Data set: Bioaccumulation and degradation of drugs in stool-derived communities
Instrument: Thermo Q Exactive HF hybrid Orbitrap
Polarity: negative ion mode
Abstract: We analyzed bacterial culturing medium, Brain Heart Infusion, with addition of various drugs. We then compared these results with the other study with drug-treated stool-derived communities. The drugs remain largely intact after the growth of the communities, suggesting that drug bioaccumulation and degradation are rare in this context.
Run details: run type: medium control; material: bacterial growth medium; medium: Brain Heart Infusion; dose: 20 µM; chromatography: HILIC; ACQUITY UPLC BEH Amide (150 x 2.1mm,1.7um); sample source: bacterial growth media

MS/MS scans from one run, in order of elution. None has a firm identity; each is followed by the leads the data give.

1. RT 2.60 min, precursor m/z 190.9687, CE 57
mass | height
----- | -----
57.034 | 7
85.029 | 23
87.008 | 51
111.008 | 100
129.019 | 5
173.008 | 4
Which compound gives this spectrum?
Best ion formula, uncertain: C2H7O6S2-. This ion alone may not settle the call. Much of the strong signal is not assigned to this ion. The spectrum may be mixed.

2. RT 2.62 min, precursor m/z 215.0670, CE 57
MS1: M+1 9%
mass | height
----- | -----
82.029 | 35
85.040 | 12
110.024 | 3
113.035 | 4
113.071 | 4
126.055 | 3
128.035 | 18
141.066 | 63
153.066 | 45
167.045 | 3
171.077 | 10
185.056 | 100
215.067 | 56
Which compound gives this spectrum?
[M-H]- of C8H12N2O5; probably O=C1CCC(C(=O)NC(CO)C(=O)O)N1 or a near isomer. Class: Carboxylic acids and derivatives. (p = 0.72).
Possible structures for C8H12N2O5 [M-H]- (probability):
- 72% O=C1CCC(C(=O)NC(CO)C(=O)O)N1
- 28% other
Peaks:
- 82.029: C4H4NO- (C4H7NO4 lost)
- 85.040: C3H5N2O- (C5H6O4 lost)
- 113.035: C4H5N2O2- (C4H6O3 lost)
- 113.071: C5H9N2O- (C3H2O4 lost)
- 128.035: C5H6NO3- (C3H5NO2 lost)
- 141.066: C6H9N2O2- (C2H2O3 lost)
- 153.066: C7H9N2O2- (CH2O3 lost)
- 171.077: C7H11N2O3- (CO2 lost)
- 185.056: C7H9N2O4- (CH2O lost)
- 215.067: C8H11N2O5- precursor

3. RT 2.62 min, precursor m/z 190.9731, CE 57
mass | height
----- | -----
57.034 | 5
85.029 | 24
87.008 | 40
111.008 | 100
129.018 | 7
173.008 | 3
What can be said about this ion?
No formula scored well. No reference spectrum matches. The spectrum may be mixed.

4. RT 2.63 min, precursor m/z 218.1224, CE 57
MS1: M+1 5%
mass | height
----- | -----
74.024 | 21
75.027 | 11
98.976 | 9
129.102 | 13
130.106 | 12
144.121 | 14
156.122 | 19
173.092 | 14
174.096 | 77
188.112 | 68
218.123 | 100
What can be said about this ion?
Ion formula C9H17N2O4-; adduct and structure open. What was isolated is the M+1 isotope of that ion.

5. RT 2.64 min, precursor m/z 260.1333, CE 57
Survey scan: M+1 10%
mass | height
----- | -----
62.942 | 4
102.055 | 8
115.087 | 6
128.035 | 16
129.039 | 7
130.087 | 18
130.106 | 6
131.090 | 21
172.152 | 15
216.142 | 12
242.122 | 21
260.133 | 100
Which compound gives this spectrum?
Ion formula C11H19N2O5-; adduct and structure open. What was isolated is the M+1 isotope of that ion.

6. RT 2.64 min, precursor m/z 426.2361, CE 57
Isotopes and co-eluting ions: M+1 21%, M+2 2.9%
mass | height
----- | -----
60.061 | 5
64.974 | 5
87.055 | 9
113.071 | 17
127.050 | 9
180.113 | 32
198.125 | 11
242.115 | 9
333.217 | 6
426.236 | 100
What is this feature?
No formula scored well. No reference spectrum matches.

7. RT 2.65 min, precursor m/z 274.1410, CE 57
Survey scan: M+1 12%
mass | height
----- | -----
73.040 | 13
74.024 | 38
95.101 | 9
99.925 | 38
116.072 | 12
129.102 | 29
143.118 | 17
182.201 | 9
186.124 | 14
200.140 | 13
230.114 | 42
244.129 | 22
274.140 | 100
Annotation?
C11H20N3O5-; most likely C11H21N3O5 as [M-H]-. No structure assigned. Class: Carboxylic acids and derivatives. (p = 0.96).
Peaks:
- 73.040: C2H5N2O-
- 74.024: C2H4NO2-
- 116.072: C5H10NO2- (C6H10N2O3 lost)
- 129.102: C6H13N2O- (C5H7NO4 lost)
- 143.118: C7H15N2O- (C4H5NO4 lost)
- 186.124: C8H16N3O2- (C3H4O3 lost)
- 244.129: C10H18N3O4- (CH2O lost)
- 274.140: C11H20N3O5- precursor

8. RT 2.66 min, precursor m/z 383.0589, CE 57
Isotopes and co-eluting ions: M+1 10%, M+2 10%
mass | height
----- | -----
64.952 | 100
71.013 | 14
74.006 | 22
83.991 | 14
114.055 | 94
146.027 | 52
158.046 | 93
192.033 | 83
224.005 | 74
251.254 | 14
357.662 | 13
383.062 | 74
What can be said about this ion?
Tentative formulas, best first: C12H19N2O8S2- 0.29. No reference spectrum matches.
